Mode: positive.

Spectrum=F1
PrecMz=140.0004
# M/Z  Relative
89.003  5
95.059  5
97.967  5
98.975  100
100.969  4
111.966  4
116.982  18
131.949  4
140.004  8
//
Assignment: Best ion formula, uncertain: C2H6NO4S+. This scan alone may not settle the call. Retention 83 s.
Annotated peaks: 98.975 = H3O4S+ (loss of C2H3N)

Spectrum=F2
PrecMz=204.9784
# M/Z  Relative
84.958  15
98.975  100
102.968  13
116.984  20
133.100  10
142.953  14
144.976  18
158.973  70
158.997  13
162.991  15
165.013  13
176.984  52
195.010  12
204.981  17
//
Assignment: Tentative formulas, best first: C6H5O6S+ 0.10. Neutral losses: CO to 176.984, CH2O2 to 158.973. Retention 83 s.

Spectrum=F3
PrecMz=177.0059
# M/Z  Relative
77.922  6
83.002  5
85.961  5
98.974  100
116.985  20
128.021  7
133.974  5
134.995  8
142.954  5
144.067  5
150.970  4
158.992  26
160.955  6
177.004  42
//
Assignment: Likely inorganic or metal-containing ion. Retention 84 s.

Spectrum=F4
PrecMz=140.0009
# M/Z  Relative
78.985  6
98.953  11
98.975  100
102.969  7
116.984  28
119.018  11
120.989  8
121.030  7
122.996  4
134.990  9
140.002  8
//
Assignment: Likely inorganic or metal-containing ion. Retention 84 s.

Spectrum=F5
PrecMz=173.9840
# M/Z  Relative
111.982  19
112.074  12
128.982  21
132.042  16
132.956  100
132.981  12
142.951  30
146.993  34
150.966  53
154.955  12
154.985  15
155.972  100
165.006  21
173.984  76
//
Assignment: Likely inorganic or metal-containing ion. Retention 85 s.

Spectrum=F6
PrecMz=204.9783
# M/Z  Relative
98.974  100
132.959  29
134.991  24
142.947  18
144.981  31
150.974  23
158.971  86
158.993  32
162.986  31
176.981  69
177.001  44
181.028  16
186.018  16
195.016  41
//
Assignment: Neutral losses: CH2O2 to 158.971. Retention 85 s.

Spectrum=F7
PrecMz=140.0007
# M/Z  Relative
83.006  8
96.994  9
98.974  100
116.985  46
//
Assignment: Best ion formula, uncertain: C2H6NO4S+. Retention 85 s.
Annotated peaks: 96.994 = CH5O3S+ (loss of HNCO) | 98.974 = H3O4S+ (loss of C2H3N)

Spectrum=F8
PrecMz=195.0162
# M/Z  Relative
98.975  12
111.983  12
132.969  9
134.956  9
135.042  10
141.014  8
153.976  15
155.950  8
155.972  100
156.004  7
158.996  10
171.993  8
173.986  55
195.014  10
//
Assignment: Likely inorganic or metal-containing ion. Retention 86 s.

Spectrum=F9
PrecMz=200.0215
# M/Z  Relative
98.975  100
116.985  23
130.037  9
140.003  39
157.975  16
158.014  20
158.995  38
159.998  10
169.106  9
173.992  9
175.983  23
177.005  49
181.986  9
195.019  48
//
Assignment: Likely calcium adduct ion: CaC6H10NO4+. Retention 86 s.

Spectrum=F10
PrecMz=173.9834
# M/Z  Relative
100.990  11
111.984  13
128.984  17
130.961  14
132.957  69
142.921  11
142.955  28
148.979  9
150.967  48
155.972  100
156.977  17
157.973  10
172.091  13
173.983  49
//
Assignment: Likely inorganic or metal-containing ion. Retention 87 s.

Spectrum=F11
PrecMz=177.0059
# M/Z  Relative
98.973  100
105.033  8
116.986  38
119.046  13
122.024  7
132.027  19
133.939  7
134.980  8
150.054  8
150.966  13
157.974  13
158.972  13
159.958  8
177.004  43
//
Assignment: Likely inorganic or metal-containing ion. This scan alone may not settle the call. Retention 87 s.

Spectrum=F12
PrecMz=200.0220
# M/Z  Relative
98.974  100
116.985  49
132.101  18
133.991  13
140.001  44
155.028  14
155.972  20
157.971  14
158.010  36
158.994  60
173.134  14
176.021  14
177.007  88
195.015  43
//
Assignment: Likely calcium adduct ion: CaC6H10NO4+. Retention 87 s.

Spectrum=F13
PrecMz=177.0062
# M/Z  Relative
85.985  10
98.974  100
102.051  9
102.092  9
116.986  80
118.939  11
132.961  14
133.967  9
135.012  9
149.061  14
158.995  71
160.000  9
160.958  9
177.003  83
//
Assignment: Likely inorganic or metal-containing ion. Retention 88 s.

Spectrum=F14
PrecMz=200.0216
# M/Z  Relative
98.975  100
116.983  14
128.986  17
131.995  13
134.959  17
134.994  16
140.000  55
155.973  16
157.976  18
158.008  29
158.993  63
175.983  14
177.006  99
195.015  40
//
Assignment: Likely calcium adduct ion: CaC6H10NO4+. Retention 89 s.

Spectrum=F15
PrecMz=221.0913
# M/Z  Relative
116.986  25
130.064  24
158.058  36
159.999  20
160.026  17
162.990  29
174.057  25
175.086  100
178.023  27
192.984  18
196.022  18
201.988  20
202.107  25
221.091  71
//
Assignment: Likely formula C11H12N2O3 ([M+H]+, ion C11H13N2O3+). Much of the strong signal is not assigned to this ion. Retention 89 s.

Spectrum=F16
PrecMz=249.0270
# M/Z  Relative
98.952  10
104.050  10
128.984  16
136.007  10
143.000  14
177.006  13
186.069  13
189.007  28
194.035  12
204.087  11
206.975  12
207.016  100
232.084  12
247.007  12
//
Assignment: Neutral losses: C2H2O to 207.016. Retention 90 s.

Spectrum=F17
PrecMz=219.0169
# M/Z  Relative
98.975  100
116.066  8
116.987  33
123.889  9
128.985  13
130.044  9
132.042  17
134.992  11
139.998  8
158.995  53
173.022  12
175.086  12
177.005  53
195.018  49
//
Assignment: Likely metal adduct ion. Retention 90 s.

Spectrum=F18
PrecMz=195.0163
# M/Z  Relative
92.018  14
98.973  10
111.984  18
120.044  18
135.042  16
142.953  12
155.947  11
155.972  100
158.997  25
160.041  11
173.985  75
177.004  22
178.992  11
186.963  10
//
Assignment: Likely inorganic or metal-containing ion. This scan alone may not settle the call. Retention 90 s.

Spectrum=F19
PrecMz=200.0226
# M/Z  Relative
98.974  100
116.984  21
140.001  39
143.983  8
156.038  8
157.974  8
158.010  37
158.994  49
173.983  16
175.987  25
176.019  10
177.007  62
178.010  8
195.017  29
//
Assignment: Likely calcium adduct ion: CaC6H10NO4+. Retention 90 s.

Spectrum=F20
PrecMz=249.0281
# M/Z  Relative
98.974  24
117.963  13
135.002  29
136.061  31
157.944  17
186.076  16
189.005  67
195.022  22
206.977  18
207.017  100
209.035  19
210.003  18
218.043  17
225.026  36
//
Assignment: Neutral losses: C2H2O to 207.017, C2H4O2 to 189.005. Retention 91 s.

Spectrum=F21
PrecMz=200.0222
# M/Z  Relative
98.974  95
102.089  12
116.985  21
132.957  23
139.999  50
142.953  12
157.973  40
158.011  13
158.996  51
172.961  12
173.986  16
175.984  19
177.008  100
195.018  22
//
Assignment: Likely calcium adduct ion: CaC6H10NO4+. Retention 92 s.

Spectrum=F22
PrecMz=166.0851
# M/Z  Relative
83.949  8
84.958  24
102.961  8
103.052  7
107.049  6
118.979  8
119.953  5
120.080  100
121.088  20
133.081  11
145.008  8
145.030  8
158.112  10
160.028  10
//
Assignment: Tentative formulas, best first: C9H12NO2+ 0.83. Top candidate: [M+H]+ of C9H11NO2. Under C9H12NO2+: assigned ions: 120.080 C8H10N+, 107.049 C7H7O+, 103.052 C8H7+. Neutral losses: CH2O2 to 120.080. Retention 93 s.

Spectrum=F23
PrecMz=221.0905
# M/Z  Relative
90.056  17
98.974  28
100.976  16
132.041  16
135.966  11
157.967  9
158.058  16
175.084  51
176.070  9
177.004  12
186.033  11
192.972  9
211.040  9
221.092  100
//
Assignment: Best ion formula, uncertain: C11H13N2O3+. This scan alone may not settle the call. Retention 93 s.

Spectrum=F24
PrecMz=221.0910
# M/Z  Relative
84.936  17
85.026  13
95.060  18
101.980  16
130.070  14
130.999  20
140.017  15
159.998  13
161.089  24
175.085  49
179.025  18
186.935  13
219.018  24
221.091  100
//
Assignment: Best ion formula, uncertain: C11H13N2O3+. This scan alone may not settle the call. Much of the strong signal is not assigned to this ion. Retention 95 s.

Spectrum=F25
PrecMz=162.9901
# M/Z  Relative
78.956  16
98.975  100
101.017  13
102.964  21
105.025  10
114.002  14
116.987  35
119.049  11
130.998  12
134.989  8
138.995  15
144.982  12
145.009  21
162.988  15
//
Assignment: Likely inorganic or metal-containing ion. Retention 96 s.

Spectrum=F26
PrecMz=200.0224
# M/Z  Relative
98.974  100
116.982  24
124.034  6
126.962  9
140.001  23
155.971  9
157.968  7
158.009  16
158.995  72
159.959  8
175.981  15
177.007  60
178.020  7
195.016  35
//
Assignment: Likely calcium adduct ion: CaC6H10NO4+. Retention 99 s.

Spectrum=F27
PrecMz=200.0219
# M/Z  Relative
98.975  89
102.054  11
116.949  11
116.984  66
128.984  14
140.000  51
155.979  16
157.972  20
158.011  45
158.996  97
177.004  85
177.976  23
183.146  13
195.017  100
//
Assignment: Likely calcium adduct ion: CaC6H10NO4+. Retention 101 s.

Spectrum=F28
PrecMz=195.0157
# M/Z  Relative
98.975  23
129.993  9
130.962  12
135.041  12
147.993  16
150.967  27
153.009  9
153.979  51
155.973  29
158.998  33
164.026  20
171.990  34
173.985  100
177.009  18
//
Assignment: Likely inorganic or metal-containing ion. Retention 102 s.

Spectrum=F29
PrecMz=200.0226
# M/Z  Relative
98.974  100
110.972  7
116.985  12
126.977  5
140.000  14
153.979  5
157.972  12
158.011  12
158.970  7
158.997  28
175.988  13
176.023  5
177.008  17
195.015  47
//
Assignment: Likely calcium adduct ion: CaC6H10NO4+. Retention 102 s.

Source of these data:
Sample origin: Mus musculus
Mass spectrometer: maXis
Health: autism spectrum disorder model
Title: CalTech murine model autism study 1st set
